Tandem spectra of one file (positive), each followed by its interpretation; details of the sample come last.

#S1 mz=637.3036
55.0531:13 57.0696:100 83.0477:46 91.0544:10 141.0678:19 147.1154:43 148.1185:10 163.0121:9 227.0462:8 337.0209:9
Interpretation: Small ions: 91.0544 C7H7+, 57.0696 C4H9+, 55.0531 C4H7+. RT 174 s.

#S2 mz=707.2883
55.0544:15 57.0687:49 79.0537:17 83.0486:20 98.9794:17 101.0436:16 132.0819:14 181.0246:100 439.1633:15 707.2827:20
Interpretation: Small ions: 57.0687 C4H9+, 55.0544 C4H7+. RT 175 s.

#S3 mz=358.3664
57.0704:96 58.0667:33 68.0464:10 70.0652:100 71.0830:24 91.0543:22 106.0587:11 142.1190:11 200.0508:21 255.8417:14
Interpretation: [M+H]+ of C22H47NO2; a weak lead is Stearyldiethanolamine, CCCCCCCCCCCCCCCCCCN(CCO)CCO or something close to it. Class: Organonitrogen compounds. RT 175 s.
Ranked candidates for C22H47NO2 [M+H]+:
  Stearyldiethanolamine, CCCCCCCCCCCCCCCCCCN(CCO)CCO, p=0.52
  none of these, p=0.48
Peak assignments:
  70.0652: C4H8N+
  57.0704: C4H9+

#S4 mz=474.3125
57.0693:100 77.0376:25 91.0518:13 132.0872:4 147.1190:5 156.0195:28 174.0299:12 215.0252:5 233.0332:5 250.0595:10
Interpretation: Ion formula probably C28H45NO3P+. Class: Benzene and substituted derivatives. RT 179 s.
Ranked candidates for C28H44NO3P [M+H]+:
  CC(C)(C)c1ccc(OP(N)(=O)Oc2ccc(C(C)(C)C)cc2C(C)(C)C)c(C(C)(C)C)c1 (in silico), p=0.15
  none of these, p=0.85
Peak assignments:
  250.0595: C12H13NO3P+
  233.0332: C12H10O3P+
  174.0299: C6H9NO3P+
  77.0376: C6H5+
  57.0693: C4H9+

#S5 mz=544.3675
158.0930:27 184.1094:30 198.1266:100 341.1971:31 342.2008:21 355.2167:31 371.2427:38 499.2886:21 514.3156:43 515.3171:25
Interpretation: Ion formula probably C38H46N3+. A better scan would help confirm this. Much of the strong signal is not assigned to this ion. RT 180 s.

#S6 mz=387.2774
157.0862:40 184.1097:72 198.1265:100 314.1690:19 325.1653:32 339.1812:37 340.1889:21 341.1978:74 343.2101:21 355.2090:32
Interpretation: Ion formula probably C27H35N2+. Much of the strong signal is not assigned to this ion. RT 181 s.

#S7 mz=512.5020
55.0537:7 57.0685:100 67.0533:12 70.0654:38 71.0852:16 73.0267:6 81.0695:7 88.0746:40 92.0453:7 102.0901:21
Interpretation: Formula candidates: C32H66NO3+ (80% of fragment height). Assuming C32H66NO3+: assigned ions: 102.0901 C5H12NO+, 88.0746 C4H10NO+, 81.0695 C6H9+, 73.0267 C3H5O2+, 71.0852 C5H11+, 70.0654 C4H8N+, 67.0533 C5H7+, 57.0685 C4H9+, 55.0537 C4H7+. RT 182 s.

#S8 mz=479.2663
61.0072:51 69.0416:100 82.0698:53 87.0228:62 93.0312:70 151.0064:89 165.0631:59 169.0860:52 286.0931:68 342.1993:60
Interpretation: Ion formula C28H41NaO3P+; adduct and structure open. This ion alone may not settle the call. Much of the strong signal is not assigned to this ion. RT 183 s.

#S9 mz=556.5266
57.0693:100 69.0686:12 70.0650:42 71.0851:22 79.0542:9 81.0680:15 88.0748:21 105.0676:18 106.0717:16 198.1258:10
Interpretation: Ion formula probably C34H70NO4+. RT 185 s.
Peak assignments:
  81.0680: C6H9+
  79.0542: C6H7+
  71.0851: C5H11+
  69.0686: C5H9+
  57.0693: C4H9+

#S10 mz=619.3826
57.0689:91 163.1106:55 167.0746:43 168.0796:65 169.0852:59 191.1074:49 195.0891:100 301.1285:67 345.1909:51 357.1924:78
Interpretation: Likely formula C41H50N2O3 ([M+H]+, ion C41H51N2O3+). RT 185 s.
Peak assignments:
  357.1924: C24H25N2O+
  191.1074: C12H15O2+
  169.0852: C9H13O3+
  168.0796: C12H10N+
  163.1106: C11H15O+
  57.0689: C4H9+

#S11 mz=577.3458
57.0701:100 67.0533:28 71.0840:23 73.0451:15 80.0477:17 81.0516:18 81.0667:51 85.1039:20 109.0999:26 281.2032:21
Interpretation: Small ions: 71.0840 C5H11+, 57.0701 C4H9+. RT 185 s.

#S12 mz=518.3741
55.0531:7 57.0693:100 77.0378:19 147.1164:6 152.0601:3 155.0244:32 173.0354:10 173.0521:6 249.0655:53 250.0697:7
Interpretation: Likely formula C31H49O3P ([M+NH4]+, ion C31H53NO3P+). Class: Benzene and substituted derivatives. RT 190 s.
Peak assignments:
  249.0655: C13H14O3P+
  173.0354: C7H10O3P+
  147.1164: C11H15+
  77.0378: C6H5+
  57.0693: C4H9+
  55.0531: C4H7+

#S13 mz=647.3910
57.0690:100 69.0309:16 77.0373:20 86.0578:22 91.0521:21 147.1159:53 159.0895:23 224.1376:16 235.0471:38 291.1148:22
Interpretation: Small ions: 57.0690 C4H9+. RT 191 s.

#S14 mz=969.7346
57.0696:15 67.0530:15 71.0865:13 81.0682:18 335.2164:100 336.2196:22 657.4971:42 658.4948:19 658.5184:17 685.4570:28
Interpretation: Ion formula probably C57H102NaO10+. RT 191 s.
Peak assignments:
  685.4570: C39H66NaO8+
  657.4971: C37H69O9+
  335.2164: C18H32NaO4+
  71.0865: C5H11+
  57.0696: C4H9+

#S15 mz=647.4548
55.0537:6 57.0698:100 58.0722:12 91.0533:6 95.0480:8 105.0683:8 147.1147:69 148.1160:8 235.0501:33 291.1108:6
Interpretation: Tentatively Irgafos 168, CC(C)(C)c1ccc(OP(Oc2ccc(C(C)(C)C)cc2C(C)(C)C)Oc2ccc(C(C)(C)C)cc2C(C)(C)C)c(C(C)(C)C)c1 (C42H63O3P, [M+H]+). Class: Benzene and substituted derivatives. RT 195 s.
Ranked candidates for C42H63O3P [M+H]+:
  Irgafos 168, CC(C)(C)c1ccc(OP(Oc2ccc(C(C)(C)C)cc2C(C)(C)C)Oc2ccc(C(C)(C)C)cc2C(C)(C)C)c(C(C)(C)C)c1, p=0.53
  none of these, p=0.47
Peak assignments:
  291.1108: C16H20O3P+
  235.0501: C12H12O3P+
  147.1147: C11H15+
  105.0683: C8H9+
  91.0533: C7H7+
  57.0698: C4H9+
  55.0537: C4H7+

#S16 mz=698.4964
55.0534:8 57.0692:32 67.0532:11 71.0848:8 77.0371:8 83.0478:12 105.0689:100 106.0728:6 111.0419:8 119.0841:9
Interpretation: Small ions: 71.0848 C5H11+, 57.0692 C4H9+, 55.0534 C4H7+. RT 196 s.

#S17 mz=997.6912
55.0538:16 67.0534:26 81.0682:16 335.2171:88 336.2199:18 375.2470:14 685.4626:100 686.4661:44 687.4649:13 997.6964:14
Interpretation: Ion formula probably C57H98NaO12+. RT 200 s.
Peak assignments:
  997.6964: C57H98NaO12+ (precursor)
  375.2470: C21H36NaO4+
  335.2171: C18H32NaO4+
  67.0534: C5H7+
  55.0538: C4H7+

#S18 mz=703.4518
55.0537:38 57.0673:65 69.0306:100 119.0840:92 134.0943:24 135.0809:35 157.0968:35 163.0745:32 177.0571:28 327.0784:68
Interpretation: Small ions: 55.0537 C4H7+. RT 201 s.

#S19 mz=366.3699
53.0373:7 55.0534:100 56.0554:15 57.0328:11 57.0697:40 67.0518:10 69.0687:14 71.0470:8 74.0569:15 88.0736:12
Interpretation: Formula candidates: C24H48NO+ (50% of fragment height). Small ions: 69.0687 C5H9+, 57.0697 C4H9+, 57.0328 C3H5O+, 55.0534 C4H7+. RT 203 s.

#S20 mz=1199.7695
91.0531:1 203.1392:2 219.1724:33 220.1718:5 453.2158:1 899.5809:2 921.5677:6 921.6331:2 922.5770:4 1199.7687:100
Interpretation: Likely Antioxidant 1010, CC(C)(C)c1cc(CCC(=O)OCC(COC(=O)CCc2cc(C(C)(C)C)c(O)c(C(C)(C)C)c2)(COC(=O)CCc2cc(C(C)(C)C)c(O)c(C(C)(C)C)c2)COC(=O)CCc2cc(C(C)(C)C)c(O)c(C(C)(C)C)c2)cc(C(C)(C)C)c1O (C73H108O12, [M+Na]+). RT 206 s.
Ranked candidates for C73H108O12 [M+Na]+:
  Antioxidant 1010, CC(C)(C)c1cc(CCC(=O)OCC(COC(=O)CCc2cc(C(C)(C)C)c(O)c(C(C)(C)C)c2)(COC(=O)CCc2cc(C(C)(C)C)c(O)c(C(C)(C)C)c2)COC(=O)CCc2cc(C(C)(C)C)c(O)c(C(C)(C)C)c2)cc(C(C)(C)C)c1O, p=0.90
  none of these, p=0.10
Peak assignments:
  1199.7687: C73H108NaO12+ (precursor)
  203.1392: C12H20NaO+

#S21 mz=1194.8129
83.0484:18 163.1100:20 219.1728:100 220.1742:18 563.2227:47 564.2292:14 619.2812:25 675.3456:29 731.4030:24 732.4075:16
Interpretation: Likely Antioxidant 1010, CC(C)(C)c1cc(CCC(=O)OCC(COC(=O)CCc2cc(C(C)(C)C)c(O)c(C(C)(C)C)c2)(COC(=O)CCc2cc(C(C)(C)C)c(O)c(C(C)(C)C)c2)COC(=O)CCc2cc(C(C)(C)C)c(O)c(C(C)(C)C)c2)cc(C(C)(C)C)c1O (C73H108O12, [M+NH4]+). RT 206 s.
Ranked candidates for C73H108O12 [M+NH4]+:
  Antioxidant 1010, CC(C)(C)c1cc(CCC(=O)OCC(COC(=O)CCc2cc(C(C)(C)C)c(O)c(C(C)(C)C)c2)(COC(=O)CCc2cc(C(C)(C)C)c(O)c(C(C)(C)C)c2)COC(=O)CCc2cc(C(C)(C)C)c(O)c(C(C)(C)C)c2)cc(C(C)(C)C)c1O, p=0.81
  none of these, p=0.19
Peak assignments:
  732.4075: C43H58NO9+
  731.4030: C40H59O12+
  675.3456: C40H51O9+
  219.1728: C15H23O+ (*Cc1cc(C(C)(C)C)c(O)c(C(C)(C)C)c1)
  163.1100: C11H15O+
  83.0484: C5H7O+

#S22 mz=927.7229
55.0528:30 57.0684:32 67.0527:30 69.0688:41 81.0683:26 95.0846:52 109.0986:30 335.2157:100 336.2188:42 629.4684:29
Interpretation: Ion formula probably C55H100NaO9+. RT 208 s.
Peak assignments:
  629.4684: C37H66NaO6+
  335.2157: C18H32NaO4+
  95.0846: C7H11+
  69.0688: C5H9+
  57.0684: C4H9+
  55.0528: C4H7+

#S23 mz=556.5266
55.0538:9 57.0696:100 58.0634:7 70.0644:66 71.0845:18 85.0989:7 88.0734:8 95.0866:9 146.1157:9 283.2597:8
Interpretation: Ion formula probably C34H70NO4+. RT 208 s.
Peak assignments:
  283.2597: C18H35O2+
  95.0866: C7H11+
  71.0845: C5H11+
  57.0696: C4H9+
  55.0538: C4H7+

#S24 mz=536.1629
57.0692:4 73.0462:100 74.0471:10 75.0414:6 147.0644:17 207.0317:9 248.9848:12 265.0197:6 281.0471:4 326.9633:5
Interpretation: Reads as siloxane background ion. RT 210 s.

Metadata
Sample origin: Antarctic bacteria
Instrument: Agilent QTOF
Sample metadata: treatment: lipopolysaccharide (LPS); medium: M2
Title: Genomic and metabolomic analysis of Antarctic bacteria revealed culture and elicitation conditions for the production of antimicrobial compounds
Keywords: Metabolome, Antarctic, Bacteria
